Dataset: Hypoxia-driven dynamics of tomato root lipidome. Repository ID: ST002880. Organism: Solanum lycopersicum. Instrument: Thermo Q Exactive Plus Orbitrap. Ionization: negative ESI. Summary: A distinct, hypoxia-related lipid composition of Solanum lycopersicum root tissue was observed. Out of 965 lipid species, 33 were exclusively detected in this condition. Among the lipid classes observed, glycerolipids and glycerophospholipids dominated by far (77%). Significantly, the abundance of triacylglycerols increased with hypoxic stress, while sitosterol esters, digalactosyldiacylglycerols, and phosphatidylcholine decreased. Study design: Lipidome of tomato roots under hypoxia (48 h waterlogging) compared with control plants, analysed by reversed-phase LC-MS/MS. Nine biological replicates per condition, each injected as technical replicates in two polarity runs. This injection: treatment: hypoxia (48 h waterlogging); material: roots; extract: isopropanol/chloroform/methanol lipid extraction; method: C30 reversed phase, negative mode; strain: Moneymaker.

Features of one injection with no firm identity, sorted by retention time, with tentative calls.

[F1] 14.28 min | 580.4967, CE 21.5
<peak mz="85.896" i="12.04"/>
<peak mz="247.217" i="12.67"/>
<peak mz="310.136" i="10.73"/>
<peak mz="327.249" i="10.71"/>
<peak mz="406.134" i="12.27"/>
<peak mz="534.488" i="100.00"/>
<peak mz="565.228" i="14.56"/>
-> Likely the lipid Cer 34:2;O2 (C34H65NO3, [M+HCOO]-). A better scan would help confirm this.
Fragment ions: 534.488 = C34H64NO3- loss of CH2O2

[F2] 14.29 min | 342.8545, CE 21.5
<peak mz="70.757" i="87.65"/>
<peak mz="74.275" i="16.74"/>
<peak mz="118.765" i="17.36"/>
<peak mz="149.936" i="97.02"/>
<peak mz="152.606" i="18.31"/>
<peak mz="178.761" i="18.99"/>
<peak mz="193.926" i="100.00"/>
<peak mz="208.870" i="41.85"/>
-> Likely inorganic or metal-containing ion. A better scan would help confirm this.

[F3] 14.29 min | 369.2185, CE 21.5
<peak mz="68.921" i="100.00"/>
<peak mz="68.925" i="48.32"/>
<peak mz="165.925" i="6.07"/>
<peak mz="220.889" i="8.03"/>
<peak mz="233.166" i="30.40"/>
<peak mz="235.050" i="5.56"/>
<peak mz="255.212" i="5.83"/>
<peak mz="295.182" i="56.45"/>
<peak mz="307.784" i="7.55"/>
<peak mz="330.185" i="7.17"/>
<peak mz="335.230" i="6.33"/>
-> Tentative composition C22H29N2O3-. A better scan would help confirm this. Some main peaks are unassigned, so the spectrum may be mixed.

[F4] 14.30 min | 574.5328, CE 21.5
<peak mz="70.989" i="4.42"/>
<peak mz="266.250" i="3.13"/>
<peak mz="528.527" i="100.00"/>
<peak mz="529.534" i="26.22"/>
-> Likely inorganic or metal-containing ion. A better scan would help confirm this.

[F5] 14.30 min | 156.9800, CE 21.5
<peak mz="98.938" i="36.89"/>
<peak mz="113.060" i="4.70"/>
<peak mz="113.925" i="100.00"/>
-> Likely inorganic or metal-containing ion.

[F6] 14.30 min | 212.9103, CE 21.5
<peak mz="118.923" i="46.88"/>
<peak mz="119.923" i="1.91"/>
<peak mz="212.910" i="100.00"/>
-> Likely inorganic or metal-containing ion.

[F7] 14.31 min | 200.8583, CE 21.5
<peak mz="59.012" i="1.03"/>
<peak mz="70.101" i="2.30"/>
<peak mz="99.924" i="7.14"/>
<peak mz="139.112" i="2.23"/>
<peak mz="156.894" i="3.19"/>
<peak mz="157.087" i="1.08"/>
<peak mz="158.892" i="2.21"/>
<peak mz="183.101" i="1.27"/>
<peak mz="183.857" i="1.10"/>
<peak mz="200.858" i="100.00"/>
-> Likely inorganic or metal-containing ion.

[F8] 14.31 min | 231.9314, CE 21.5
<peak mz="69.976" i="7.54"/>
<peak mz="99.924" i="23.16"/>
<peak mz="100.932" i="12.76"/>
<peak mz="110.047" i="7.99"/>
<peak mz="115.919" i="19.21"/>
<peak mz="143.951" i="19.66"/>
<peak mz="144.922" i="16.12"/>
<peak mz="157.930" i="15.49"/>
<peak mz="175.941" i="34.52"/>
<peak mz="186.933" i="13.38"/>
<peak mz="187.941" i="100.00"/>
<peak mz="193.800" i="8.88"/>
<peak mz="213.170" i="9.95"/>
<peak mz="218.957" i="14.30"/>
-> Likely inorganic or metal-containing ion.

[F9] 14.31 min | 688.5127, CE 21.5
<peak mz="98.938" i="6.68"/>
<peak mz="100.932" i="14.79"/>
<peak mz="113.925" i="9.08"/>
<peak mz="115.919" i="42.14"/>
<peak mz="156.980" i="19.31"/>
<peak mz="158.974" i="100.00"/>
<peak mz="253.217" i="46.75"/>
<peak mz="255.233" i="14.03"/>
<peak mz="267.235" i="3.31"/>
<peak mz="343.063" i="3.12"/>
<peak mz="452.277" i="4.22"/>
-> Likely inorganic or metal-containing ion.

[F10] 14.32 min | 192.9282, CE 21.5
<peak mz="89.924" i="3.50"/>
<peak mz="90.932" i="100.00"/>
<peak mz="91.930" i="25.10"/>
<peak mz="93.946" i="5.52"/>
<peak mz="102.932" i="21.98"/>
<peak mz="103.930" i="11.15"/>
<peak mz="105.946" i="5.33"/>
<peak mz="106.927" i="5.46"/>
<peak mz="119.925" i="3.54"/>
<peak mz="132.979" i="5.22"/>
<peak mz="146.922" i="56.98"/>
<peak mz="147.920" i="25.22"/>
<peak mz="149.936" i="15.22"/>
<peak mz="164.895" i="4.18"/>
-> Likely inorganic or metal-containing ion.

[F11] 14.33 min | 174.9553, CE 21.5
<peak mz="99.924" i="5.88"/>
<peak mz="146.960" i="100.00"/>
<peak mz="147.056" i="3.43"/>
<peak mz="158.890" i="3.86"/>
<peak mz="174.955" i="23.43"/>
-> Likely inorganic or metal-containing ion.

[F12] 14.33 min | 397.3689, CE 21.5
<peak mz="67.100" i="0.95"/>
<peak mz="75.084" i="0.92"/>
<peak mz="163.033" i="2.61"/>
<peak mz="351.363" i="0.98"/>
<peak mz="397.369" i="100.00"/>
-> The ion is C25H49O3-.

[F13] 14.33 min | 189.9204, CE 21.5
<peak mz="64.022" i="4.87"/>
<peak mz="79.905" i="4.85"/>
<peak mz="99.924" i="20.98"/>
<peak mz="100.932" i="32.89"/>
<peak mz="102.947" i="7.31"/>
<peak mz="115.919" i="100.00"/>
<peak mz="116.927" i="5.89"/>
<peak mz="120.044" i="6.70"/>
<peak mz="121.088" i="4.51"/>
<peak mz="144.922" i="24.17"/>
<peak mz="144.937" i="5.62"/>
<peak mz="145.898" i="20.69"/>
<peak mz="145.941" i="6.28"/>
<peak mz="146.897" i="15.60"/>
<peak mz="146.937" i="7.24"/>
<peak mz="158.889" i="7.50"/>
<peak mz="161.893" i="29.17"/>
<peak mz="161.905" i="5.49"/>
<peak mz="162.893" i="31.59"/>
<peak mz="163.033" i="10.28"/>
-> Likely inorganic or metal-containing ion.

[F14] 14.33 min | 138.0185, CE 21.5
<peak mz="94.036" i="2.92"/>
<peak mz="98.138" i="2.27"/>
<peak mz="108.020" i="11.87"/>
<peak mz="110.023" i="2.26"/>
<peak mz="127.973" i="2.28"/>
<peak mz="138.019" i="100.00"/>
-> Likely inorganic or metal-containing ion. A better scan would help confirm this.

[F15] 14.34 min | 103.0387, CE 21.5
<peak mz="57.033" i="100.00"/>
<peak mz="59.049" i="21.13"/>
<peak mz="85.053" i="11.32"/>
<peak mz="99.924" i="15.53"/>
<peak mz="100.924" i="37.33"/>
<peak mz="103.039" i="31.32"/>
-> Mass differences fit CH2O2 to 57.033. No confident formula. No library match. The spectrum may be mixed.

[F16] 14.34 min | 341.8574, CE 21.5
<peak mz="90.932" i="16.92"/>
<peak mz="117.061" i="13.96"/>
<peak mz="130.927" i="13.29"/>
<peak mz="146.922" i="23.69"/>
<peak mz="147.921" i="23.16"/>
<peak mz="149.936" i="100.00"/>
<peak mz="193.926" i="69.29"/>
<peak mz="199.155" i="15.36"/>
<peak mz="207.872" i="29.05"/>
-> Likely inorganic or metal-containing ion.

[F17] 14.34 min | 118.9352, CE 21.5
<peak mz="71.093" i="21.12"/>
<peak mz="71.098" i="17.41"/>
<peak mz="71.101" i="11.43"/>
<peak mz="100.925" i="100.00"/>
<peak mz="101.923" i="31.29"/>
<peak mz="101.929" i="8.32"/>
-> Likely inorganic or metal-containing ion. A better scan would help confirm this. The spectrum may be mixed.

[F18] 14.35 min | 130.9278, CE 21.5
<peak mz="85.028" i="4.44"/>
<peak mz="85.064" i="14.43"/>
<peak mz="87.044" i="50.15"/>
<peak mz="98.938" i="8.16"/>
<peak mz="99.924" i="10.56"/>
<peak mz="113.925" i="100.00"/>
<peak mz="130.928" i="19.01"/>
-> Likely inorganic or metal-containing ion. The spectrum may be mixed.

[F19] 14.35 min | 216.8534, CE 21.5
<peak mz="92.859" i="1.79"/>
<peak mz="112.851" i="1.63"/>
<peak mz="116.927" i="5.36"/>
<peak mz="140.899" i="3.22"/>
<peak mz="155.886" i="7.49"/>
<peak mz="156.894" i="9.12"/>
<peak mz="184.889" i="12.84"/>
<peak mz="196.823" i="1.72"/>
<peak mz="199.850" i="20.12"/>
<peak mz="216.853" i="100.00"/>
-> Likely inorganic or metal-containing ion.

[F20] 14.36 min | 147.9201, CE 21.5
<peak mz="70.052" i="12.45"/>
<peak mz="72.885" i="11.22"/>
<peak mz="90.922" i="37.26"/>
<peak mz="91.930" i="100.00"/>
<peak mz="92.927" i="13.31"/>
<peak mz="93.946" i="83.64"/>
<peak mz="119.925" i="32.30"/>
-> Likely inorganic or metal-containing ion.

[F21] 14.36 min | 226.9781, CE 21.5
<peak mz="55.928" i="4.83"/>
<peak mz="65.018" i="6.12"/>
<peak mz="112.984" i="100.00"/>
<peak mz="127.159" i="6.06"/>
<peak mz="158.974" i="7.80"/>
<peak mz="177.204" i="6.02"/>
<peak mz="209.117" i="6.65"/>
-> Likely inorganic or metal-containing ion. A better scan would help confirm this.

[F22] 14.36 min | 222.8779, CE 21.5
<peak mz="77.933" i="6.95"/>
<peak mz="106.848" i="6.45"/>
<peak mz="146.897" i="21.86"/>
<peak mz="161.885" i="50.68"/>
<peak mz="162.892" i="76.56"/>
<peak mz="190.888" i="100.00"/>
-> Likely inorganic or metal-containing ion.
